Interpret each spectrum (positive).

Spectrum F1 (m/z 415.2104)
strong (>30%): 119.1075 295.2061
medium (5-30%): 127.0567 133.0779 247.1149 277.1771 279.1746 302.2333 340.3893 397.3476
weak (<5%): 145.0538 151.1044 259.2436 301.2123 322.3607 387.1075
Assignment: Ion formula probably C24H31O6+. This scan alone may not settle the call. (p = 0.79). Retention time: 682 s.
Assigned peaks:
119.1075: C6H15O2+
277.1771: C17H25O3+
279.1746: C20H23O+
295.2061: C21H27O+

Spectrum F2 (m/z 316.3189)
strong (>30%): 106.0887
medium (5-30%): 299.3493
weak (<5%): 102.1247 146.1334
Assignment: Ion formula probably C19H42NO2+. This scan alone may not settle the call. Much of the strong signal is not assigned to this ion. Retention time: 673 s.

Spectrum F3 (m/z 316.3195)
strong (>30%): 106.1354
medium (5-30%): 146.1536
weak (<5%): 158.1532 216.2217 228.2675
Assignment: Ion formula probably C19H42NO2+. This scan alone may not settle the call. Much of the strong signal is not assigned to this ion. Retention time: 681 s.

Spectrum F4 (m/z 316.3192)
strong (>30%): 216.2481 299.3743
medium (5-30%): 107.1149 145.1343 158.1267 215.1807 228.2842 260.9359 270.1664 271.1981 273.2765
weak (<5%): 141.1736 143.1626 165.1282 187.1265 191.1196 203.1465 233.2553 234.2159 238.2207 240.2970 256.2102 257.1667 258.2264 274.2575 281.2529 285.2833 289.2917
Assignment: Ion formula probably C19H42NO2+. This scan alone may not settle the call. Much of the strong signal is not assigned to this ion. Retention time: 677 s.

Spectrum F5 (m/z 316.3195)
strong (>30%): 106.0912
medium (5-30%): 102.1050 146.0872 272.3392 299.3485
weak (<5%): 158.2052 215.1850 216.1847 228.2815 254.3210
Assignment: Ion formula probably C19H42NO2+. This scan alone may not settle the call. Much of the strong signal is not assigned to this ion. Retention time: 680 s.

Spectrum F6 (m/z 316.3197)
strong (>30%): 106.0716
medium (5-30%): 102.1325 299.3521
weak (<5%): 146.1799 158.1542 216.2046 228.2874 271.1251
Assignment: Ion formula probably C19H42NO2+. This scan alone may not settle the call. Much of the strong signal is not assigned to this ion. Retention time: 684 s.

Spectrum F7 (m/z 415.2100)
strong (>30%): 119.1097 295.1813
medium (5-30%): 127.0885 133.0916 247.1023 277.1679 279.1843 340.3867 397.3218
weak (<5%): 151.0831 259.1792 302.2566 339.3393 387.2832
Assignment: Ion formula probably C22H32NaO6+. This scan alone may not settle the call. Much of the strong signal is not assigned to this ion. Retention time: 683 s.

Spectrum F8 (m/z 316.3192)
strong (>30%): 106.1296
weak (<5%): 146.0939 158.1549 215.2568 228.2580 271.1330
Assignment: Ion formula probably C19H42NO2+. This scan alone may not settle the call. Much of the strong signal is not assigned to this ion. Retention time: 678 s.

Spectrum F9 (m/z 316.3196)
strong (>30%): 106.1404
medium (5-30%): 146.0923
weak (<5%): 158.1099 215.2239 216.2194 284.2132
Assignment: Ion formula probably C19H42NO2+. This scan alone may not settle the call. Much of the strong signal is not assigned to this ion. Retention time: 679 s.

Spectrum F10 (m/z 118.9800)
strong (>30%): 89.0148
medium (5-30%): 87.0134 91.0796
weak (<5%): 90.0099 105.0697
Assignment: Likely inorganic or metal-containing ion. This scan alone may not settle the call. (p = 0.78). Retention time: 681 s.

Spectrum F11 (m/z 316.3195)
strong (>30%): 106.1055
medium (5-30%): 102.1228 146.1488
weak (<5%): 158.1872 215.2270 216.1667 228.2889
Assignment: Ion formula probably C19H42NO2+. This scan alone may not settle the call. Much of the strong signal is not assigned to this ion. Retention time: 683 s.

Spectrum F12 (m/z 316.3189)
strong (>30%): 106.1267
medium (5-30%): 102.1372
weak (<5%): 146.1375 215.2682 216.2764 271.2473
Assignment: Ion formula probably C19H42NO2+. This scan alone may not settle the call. Much of the strong signal is not assigned to this ion. Retention time: 674 s.

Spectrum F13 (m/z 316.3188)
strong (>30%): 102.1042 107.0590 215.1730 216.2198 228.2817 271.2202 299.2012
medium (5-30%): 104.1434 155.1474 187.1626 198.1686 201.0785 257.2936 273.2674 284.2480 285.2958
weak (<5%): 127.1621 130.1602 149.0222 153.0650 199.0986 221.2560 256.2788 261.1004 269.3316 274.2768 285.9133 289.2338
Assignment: Ion formula probably C19H42NO2+. This scan alone may not settle the call. Much of the strong signal is not assigned to this ion. Retention time: 672 s.

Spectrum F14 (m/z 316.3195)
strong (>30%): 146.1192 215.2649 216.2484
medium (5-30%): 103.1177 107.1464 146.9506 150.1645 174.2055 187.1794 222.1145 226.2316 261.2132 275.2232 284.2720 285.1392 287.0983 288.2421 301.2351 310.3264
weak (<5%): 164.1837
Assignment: Ion formula probably C19H42NO2+. This scan alone may not settle the call. Much of the strong signal is not assigned to this ion. Retention time: 679 s.

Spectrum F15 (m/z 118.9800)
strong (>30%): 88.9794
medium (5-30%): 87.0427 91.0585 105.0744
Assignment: Likely inorganic or metal-containing ion. This scan alone may not settle the call. (p = 0.78). Retention time: 681 s.

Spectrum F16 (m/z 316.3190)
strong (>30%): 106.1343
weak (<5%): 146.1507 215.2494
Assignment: Ion formula probably C19H42NO2+. This scan alone may not settle the call. Much of the strong signal is not assigned to this ion. Retention time: 673 s.

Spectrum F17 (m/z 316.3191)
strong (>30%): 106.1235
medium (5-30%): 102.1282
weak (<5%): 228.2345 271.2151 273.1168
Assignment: Ion formula probably C19H42NO2+. This scan alone may not settle the call. Much of the strong signal is not assigned to this ion. Retention time: 675 s.

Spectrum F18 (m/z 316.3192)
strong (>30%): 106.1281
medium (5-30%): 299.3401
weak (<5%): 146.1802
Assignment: Ion formula probably C19H42NO2+. This scan alone may not settle the call. Much of the strong signal is not assigned to this ion. Retention time: 676 s.

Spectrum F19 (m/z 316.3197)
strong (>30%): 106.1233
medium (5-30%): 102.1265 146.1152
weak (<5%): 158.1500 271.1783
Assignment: Ion formula probably C19H42NO2+. This scan alone may not settle the call. Much of the strong signal is not assigned to this ion. Retention time: 682 s.

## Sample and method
Organism or sample type: Homo sapiens
Acquired on: LTQ Orbitrap Velos (Thermo Scientific)
Preparation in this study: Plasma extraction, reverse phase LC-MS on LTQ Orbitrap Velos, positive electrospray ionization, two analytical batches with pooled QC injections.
Material: maternal plasma
Study: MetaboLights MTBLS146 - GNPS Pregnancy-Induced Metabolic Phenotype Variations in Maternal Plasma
